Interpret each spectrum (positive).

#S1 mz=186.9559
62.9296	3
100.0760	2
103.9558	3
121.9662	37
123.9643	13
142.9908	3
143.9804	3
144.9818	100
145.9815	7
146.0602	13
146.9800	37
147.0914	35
Reads as inorganic or metal-containing ion. Eluted at 25.7 min.

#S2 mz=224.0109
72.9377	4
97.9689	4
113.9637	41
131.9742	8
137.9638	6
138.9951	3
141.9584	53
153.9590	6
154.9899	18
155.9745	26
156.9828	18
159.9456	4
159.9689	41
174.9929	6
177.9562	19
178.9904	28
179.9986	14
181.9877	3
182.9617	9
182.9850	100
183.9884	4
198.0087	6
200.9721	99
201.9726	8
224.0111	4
Reads as inorganic or metal-containing ion. Eluted at 25.7 min.

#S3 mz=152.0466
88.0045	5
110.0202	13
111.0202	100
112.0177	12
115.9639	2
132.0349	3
Ranked ion formulas (unconfirmed): C4H11NO3P+ (score 0.16, explains 32%). Eluted at 25.7 min.

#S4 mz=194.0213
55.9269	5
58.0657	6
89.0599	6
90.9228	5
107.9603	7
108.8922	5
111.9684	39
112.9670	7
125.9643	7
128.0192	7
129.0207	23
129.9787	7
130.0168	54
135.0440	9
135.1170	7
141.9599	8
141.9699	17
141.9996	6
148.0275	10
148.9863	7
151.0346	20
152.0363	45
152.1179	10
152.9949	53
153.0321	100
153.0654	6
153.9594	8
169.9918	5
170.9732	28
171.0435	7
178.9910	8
Low-mass fragments fit 89.0599 C4H9O2+, 58.0657 C3H8N+. Eluted at 25.7 min.

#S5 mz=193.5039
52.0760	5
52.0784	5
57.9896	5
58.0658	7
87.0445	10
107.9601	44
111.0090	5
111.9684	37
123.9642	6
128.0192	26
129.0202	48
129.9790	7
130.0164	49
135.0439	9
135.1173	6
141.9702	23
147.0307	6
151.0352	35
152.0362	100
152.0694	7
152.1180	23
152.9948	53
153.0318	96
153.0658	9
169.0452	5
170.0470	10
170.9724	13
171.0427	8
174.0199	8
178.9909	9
No annotation. Eluted at 25.7 min.

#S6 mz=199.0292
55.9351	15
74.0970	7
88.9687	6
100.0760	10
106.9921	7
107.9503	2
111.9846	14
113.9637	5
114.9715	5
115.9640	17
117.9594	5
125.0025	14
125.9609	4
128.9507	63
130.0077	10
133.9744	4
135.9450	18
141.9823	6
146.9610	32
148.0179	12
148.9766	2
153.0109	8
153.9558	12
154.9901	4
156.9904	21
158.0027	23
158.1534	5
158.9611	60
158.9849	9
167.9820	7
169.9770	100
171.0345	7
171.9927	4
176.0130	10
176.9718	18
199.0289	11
Reads as inorganic or metal-containing ion. Eluted at 25.7 min.

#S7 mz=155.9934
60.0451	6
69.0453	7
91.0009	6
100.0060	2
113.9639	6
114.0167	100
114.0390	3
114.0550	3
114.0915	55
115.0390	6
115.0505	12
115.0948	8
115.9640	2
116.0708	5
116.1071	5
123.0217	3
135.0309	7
Unassigned. Eluted at 25.7 min.

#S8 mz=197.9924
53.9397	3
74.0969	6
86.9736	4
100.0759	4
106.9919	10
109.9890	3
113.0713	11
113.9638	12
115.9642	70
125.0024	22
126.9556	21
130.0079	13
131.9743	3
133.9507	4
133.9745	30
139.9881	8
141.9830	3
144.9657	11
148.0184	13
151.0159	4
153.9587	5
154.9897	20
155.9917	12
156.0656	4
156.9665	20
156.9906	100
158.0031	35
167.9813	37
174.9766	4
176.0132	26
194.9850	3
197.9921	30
Losses from the precursor: CH2O to 167.9813. Eluted at 25.7 min.

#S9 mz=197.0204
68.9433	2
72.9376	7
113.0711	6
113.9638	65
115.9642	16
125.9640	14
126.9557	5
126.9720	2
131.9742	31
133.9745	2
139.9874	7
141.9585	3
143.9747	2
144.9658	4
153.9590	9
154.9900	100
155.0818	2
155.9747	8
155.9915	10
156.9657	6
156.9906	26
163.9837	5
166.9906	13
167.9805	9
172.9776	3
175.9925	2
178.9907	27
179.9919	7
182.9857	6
Reads as inorganic or metal-containing ion. Eluted at 25.7 min.

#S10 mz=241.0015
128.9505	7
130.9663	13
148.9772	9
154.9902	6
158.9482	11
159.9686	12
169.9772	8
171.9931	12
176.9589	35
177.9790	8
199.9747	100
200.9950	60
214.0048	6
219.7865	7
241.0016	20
Reads as inorganic or metal-containing ion. Eluted at 25.7 min.

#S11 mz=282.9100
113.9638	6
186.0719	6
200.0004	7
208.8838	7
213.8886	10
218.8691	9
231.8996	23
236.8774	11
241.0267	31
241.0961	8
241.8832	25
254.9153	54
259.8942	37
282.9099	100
Reads as inorganic or metal-containing ion. Eluted at 25.8 min.

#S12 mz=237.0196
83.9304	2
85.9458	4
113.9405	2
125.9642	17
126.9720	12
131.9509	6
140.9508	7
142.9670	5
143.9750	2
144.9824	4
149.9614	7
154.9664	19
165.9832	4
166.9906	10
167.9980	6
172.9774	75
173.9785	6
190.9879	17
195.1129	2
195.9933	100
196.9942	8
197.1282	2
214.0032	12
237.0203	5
Reads as inorganic or metal-containing ion. Eluted at 25.8 min.

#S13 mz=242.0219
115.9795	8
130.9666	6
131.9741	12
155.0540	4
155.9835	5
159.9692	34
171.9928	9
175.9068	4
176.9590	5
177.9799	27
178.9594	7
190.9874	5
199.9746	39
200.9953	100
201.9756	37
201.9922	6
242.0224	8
Reads as inorganic or metal-containing ion. Eluted at 25.8 min.

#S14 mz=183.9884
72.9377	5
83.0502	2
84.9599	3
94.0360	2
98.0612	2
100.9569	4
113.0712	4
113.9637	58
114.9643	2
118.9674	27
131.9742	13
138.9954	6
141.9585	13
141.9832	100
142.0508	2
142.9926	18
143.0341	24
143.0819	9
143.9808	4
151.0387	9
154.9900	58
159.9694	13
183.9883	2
Reads as inorganic or metal-containing ion. Eluted at 25.8 min.

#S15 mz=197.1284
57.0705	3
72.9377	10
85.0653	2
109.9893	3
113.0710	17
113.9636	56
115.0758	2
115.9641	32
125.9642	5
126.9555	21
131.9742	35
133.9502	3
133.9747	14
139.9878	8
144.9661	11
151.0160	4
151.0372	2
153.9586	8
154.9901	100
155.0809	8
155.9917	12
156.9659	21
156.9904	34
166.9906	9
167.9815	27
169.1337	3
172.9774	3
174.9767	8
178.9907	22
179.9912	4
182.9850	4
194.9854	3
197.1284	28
Best ion formula, uncertain: C10H17N2O2+. Some main peaks are unassigned, so the spectrum may be mixed. Eluted at 25.8 min.

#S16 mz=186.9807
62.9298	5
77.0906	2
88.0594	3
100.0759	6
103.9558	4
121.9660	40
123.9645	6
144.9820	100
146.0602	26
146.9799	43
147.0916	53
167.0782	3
Reads as inorganic or metal-containing ion. Eluted at 25.8 min.

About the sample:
Organisms in the study include: Maribacter ulvicola strain DSM 15366, Algoriphagus sp. PR1, Zobellia uliginosa, Labrenzia sp. 011
Extract: SPE with methanol steps (20, 50, 100%)
Medium: marine broth
Study: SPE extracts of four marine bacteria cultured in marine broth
